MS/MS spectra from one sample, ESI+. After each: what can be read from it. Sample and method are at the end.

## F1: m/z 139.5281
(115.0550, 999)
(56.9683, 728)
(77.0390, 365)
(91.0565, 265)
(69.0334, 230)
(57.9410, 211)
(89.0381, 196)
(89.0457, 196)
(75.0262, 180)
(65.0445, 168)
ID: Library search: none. No confident formula. It comes off at 1385 s.

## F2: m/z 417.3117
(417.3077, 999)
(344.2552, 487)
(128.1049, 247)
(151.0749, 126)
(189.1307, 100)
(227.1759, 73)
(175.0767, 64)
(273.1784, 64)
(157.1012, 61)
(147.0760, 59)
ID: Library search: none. No confident formula. Small ions: 157.1012 C12H13+, 147.0760 C5H11N2O3+. It comes off at 1398 s.

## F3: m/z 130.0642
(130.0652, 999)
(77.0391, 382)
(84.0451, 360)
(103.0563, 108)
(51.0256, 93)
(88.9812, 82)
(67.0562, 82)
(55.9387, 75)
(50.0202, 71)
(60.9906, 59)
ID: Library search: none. No confident formula. Small ions: 77.0391 C6H5+. It comes off at 1363 s.

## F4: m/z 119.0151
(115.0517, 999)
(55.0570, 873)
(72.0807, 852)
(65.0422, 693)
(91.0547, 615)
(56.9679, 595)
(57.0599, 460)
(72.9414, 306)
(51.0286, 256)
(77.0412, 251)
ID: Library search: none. No confident formula. It comes off at 1386 s.

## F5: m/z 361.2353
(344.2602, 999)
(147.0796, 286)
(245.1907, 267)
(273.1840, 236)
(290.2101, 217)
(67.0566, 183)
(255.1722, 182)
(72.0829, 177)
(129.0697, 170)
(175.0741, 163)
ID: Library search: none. No confident formula. Small ions: 129.0697 C10H9+. It comes off at 1348 s.

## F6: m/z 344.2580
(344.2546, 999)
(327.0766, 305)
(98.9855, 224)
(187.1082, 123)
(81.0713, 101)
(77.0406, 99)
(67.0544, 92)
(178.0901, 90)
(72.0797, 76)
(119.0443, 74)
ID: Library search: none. No confident formula. Small ions: 81.0713 C6H9+, 67.0544 C5H7+. It comes off at 1351 s.

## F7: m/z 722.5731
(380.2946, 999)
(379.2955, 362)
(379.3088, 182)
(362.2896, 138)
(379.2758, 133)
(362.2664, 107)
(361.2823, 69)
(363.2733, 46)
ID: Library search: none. Candidate ion formulas, none certain: C39H81NO8P+, score 0.18. It comes off at 1348 s.

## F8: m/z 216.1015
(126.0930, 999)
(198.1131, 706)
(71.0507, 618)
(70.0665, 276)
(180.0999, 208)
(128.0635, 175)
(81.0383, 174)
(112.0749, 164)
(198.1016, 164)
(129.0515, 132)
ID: Ion formula probably C13H14NO2+. This ion alone may not settle the call. Some main peaks are unassigned, so the spectrum may be mixed. It comes off at 1378 s.

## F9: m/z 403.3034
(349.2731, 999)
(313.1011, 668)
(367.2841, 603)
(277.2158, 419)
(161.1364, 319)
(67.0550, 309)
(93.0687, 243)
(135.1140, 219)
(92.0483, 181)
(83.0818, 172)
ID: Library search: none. No confident formula. Neutral losses: 2 H2O to 367.2841, 3 H2O to 349.2731. Small ions: 67.0550 C5H7+. It comes off at 1393 s.

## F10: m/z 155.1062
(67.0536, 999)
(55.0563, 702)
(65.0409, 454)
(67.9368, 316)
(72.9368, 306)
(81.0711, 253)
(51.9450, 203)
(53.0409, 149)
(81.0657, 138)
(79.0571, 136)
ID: Ion formula probably C9H15O2+. This ion alone may not settle the call. Some main peaks are unassigned, so the spectrum may be mixed. It comes off at 1357 s.

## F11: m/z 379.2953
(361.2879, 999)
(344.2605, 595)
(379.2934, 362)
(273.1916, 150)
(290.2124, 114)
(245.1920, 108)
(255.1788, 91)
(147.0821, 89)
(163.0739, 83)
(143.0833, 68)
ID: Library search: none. Candidate ion formulas, none certain: C22H39N2O3+, score 0.96. Top candidate: [M+H]+ of C22H38N2O3. Assuming C22H39N2O3+: peaks explained: 361.2879 C22H37N2O2+, 344.2605 C22H34NO2+, 290.2124 C18H28NO2+, 245.1920 C17H25O+. Neutral losses: H2O to 361.2879, H2O + NH3 to 344.2605. It comes off at 1397 s.

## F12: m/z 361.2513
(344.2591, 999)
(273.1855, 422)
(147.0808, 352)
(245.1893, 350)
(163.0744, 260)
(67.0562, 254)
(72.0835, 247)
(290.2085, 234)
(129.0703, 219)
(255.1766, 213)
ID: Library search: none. No confident formula. Small ions: 129.0703 C10H9+. It comes off at 1385 s.

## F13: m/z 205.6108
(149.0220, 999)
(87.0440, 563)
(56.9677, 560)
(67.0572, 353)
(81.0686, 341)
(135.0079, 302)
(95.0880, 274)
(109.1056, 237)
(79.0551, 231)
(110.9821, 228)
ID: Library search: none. No confident formula. It comes off at 1356 s.

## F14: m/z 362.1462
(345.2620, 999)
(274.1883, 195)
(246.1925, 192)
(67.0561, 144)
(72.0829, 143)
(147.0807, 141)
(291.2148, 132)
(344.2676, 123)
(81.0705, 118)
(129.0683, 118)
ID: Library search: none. No confident formula. Small ions: 81.0705 C6H9+. It comes off at 1388 s.

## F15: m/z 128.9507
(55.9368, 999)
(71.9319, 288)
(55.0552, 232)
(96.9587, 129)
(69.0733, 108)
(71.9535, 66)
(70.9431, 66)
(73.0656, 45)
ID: Reads as inorganic or metal-containing ion. Estimated probability 0.80. It comes off at 1367 s.

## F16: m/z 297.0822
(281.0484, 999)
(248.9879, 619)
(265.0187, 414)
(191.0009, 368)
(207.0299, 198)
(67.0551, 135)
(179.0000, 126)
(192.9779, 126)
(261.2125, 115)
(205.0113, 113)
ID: Reads as siloxane background ion. Estimated probability 0.95. It comes off at 1363 s.

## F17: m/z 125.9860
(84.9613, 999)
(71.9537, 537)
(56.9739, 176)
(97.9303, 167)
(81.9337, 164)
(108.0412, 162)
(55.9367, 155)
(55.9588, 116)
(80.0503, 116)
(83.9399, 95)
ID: Reads as inorganic or metal-containing ion. A better scan would help confirm this. Estimated probability 0.76. It comes off at 1397 s.

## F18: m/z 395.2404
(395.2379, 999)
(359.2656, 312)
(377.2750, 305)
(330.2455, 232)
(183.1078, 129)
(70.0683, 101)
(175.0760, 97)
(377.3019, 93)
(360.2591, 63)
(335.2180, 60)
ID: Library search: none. No confident formula. Neutral losses: HCl to 359.2656. It comes off at 1360 s.

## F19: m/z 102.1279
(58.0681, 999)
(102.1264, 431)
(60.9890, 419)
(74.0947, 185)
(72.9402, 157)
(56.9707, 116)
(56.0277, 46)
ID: Ion formula probably C6H16N+. Some main peaks are unassigned, so the spectrum may be mixed. It comes off at 1365 s.

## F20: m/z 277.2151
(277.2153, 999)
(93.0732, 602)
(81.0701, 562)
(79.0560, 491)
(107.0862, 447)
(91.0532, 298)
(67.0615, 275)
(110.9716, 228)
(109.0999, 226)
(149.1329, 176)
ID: Ion formula probably C18H29O2+. This ion alone may not settle the call. It comes off at 1356 s.

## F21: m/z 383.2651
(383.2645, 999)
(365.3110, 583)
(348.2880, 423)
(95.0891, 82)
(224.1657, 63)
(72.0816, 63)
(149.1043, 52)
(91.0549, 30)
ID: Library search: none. No confident formula. Small ions: 91.0549 C7H7+, 72.0816 C4H10N+. It comes off at 1361 s.

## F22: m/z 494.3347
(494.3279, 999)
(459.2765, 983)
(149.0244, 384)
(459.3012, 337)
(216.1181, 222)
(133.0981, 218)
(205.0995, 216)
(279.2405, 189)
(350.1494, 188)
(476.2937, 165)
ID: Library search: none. No confident formula. Neutral losses: H2O + NH3 to 459.3012. It comes off at 1391 s.

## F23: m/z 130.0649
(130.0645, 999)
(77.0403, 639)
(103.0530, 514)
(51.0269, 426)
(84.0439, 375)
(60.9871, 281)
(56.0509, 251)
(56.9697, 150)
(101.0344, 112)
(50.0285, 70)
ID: Ion formula probably C9H8N+. The call may need more than this one scan. Some main peaks are unassigned, so the spectrum may be mixed. It comes off at 1394 s.

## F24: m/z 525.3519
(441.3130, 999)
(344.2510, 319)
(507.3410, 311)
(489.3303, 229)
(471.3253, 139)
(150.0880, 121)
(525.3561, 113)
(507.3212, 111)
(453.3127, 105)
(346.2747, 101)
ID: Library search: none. Candidate ion formulas, none certain: C28H49N2O7+, score 0.86. Top candidate: [M+H]+ of C28H48N2O7. Assuming C28H49N2O7+: assigned ions: 507.3410 C28H47N2O6+, 489.3303 C28H45N2O5+, 471.3253 C28H43N2O4+, 453.3127 C28H41N2O3+, 441.3130 C27H41N2O3+, 346.2747 C22H36NO2+. Neutral losses: H2O to 507.3410, 2 H2O to 489.3303. It comes off at 1394 s.

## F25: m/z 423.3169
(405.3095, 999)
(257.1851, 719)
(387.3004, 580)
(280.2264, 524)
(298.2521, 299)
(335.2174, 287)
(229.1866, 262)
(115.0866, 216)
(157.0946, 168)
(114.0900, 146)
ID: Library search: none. Candidate ion formulas, none certain: C22H44N2NaO4+, score 0.10. Neutral losses: H2O to 405.3095. Small ions: 115.0866 C5H11N2O+. It comes off at 1392 s.

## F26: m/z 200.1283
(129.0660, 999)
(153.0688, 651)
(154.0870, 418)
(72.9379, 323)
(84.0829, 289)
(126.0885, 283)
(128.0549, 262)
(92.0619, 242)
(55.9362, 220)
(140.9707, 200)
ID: Ion formula probably C10H18NO3+. Some main peaks are unassigned, so the spectrum may be mixed. It comes off at 1395 s.

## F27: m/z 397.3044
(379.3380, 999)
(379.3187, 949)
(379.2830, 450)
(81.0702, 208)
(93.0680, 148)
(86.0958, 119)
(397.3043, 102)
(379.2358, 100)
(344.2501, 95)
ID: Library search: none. No confident formula. Small ions: 86.0958 C5H12N+, 81.0702 C6H9+. It comes off at 1393 s.

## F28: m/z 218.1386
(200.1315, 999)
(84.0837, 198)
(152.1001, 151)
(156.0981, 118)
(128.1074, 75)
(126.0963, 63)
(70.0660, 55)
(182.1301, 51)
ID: Ion formula probably C10H20NO4+. The call may need more than this one scan. It comes off at 1396 s.

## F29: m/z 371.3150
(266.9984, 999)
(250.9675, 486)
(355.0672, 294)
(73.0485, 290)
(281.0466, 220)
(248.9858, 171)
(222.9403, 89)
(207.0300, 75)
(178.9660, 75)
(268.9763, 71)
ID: Reads as siloxane background ion. Estimated probability 0.95. It comes off at 1375 s.

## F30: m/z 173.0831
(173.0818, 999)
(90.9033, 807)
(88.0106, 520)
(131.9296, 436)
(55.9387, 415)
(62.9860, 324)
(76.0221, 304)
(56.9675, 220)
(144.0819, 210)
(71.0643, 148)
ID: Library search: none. No confident formula. Small ions: 144.0819 C10H10N+. It comes off at 1362 s.

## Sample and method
Source given for the study: vinegar
Instrument: Agilent 5977B,  TripleTOF5600
Material: commercial vinegar
Study: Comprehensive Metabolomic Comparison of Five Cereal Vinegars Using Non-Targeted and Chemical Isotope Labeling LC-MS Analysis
